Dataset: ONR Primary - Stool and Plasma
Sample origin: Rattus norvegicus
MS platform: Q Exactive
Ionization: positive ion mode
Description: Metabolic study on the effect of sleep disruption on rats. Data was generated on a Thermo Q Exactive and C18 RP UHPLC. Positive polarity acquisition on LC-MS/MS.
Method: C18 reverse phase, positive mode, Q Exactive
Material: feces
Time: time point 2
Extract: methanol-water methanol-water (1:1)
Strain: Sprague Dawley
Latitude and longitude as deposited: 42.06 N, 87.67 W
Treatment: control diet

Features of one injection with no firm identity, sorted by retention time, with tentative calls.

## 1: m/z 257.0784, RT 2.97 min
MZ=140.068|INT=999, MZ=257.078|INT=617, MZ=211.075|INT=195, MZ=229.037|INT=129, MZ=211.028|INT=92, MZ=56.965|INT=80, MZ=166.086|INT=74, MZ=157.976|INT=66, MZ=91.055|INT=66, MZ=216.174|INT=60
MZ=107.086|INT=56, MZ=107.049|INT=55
Composition C13H14NaO4+; not identified further. Another ion of the same compound would help confirm this. Much of the strong signal is not assigned to this ion.

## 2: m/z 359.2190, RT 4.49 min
MZ=359.220|INT=999 "C20H32NaO4+ precursor", MZ=341.209|INT=704 "C20H30NaO3+ (H2O lost)", MZ=323.198|INT=163, MZ=209.133|INT=82, MZ=299.201|INT=76 "C20H27O2+ (H5NaO2 lost)", MZ=81.070|INT=74 "C6H9+", MZ=93.070|INT=73 "C7H9+", MZ=95.086|INT=65 "C7H11+", MZ=107.086|INT=54 "C8H11+", MZ=228.773|INT=52
MZ=213.917|INT=51, MZ=147.117|INT=49 "C11H15+", MZ=276.992|INT=44, MZ=131.086|INT=44 "C10H11+", MZ=232.128|INT=42, MZ=67.055|INT=41 "C5H7+", MZ=90.050|INT=38, MZ=52.932|INT=36
Ion C20H32NaO4+, likely [M+Na]+ of C20H32O4; structure open.
Structure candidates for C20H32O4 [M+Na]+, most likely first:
- 0.31 CC(C)=CCCC(=CCCC(C)=CCCC(=CCO)CO)C(=O)O
- 0.03 11-deoxy Prostaglandin E2, CCCCCC(O)C=CC1CCC(=O)C1CC=CCCCC(=O)O
- 0.66 something else

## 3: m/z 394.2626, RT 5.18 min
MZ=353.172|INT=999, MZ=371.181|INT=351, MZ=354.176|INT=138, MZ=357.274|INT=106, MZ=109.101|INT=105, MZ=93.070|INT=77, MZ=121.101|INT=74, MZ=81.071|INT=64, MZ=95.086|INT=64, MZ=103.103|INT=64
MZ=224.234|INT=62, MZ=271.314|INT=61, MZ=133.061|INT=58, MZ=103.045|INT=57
By mass alone: 121.101 C9H13+, 109.101 C8H13+, 95.086 C7H11+, 93.070 C7H9+, 81.071 C6H9+.

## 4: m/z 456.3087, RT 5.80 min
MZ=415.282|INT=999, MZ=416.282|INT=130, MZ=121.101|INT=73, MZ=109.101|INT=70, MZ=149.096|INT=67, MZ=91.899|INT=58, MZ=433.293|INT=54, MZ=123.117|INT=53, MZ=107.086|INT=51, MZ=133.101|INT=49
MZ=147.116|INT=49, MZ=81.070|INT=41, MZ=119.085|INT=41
Ranked ion formulas (unconfirmed): C21H47NO7P+ (62% of fragment height). Top candidate: [M+H]+ of C21H46NO7P. If C21H47NO7P+: peaks explained: 415.282 C19H44O7P+, 149.096 C10H13O+, 147.116 C11H15+, 133.101 C10H13+, 123.117 C9H15+, 121.101 C9H13+, 119.085 C9H11+, 109.101 C8H13+, 107.086 C8H11+, 81.070 C6H9+.

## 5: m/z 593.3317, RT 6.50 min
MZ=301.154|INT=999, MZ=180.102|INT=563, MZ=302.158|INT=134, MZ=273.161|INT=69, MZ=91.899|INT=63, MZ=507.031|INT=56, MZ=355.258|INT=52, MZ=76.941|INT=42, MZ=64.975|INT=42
Ion C33H45N4O6+, likely [M+H]+ of C33H44N4O6; structure open.

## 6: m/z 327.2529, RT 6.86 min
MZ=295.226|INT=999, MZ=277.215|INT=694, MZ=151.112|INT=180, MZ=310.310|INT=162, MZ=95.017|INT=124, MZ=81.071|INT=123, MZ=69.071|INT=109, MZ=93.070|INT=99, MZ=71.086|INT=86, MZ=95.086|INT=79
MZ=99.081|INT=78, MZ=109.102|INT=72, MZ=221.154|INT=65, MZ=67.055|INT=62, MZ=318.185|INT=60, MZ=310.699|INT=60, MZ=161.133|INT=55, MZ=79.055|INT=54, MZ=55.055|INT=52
Ion C19H35O4+, likely [M+H]+ of C19H34O4; structure open.
